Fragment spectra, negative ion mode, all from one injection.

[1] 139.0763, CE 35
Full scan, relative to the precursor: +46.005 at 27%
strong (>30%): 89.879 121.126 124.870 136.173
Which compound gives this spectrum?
Tentative composition C8H11O2-. Some main peaks are unassigned, so the spectrum may be mixed. RT 6.1 min.

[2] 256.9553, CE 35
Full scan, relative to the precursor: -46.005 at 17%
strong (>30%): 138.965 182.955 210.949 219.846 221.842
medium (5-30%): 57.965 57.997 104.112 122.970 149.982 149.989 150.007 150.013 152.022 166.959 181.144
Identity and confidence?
Reads as inorganic or metal-containing ion. RT 6.1 min.

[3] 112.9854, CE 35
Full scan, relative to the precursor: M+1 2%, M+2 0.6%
strong (>30%): 68.995 [CF3- loss of CO2]
weak (<5%): 61.049 73.934 84.990 90.954 112.985 [precursor]
Which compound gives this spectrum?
[M-H]- of C2HF3O2; best candidate, uncertain: Trifluoroacetic acid, O=C(O)C(F)(F)F. RT 6.1 min.
Chance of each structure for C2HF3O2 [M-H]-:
- Trifluoroacetic acid, O=C(O)C(F)(F)F, p=60%
- none of these, p=40%

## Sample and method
Species: Vibrio cholerae
Mass spectrometer: Thermo Fusion Orbitrap
Sample: strain: N16961 background; method: rp neg; material: bacterial cells; factor: mutanat; sample source: Bacterial origin
Dataset: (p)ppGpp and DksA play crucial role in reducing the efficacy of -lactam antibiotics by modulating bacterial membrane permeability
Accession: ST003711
